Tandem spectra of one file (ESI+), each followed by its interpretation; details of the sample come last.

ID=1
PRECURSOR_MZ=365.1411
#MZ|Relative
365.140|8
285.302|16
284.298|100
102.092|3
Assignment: Tentative composition C22H21O5+. Possibly formed in the source. Some main peaks are unassigned, so the spectrum may be mixed. tR 9.5 min.

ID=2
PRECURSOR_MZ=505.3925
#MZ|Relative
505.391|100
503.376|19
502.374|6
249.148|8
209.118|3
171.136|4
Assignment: Tentative composition C31H53O5+. tR 9.5 min.

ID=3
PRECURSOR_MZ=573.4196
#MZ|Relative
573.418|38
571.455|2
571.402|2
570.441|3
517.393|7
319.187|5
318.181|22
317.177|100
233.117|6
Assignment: Ion C33H58NaO6+, likely [M+Na]+ of C33H58O6; structure open. tR 9.6 min.
Peak assignments: 317.177 C17H26NaO4+; 319.187 C17H28NaO4+; 573.418 C33H58NaO6+ (precursor)

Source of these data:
Organism: Homo sapiens
Mass spectrometer: maXis
This injection: method: C18 RP-UHPLC, positive, Bruker maXis Impact; clinical group: pregnant; material: rectal swab; treatment: before probiotic supplement
Study: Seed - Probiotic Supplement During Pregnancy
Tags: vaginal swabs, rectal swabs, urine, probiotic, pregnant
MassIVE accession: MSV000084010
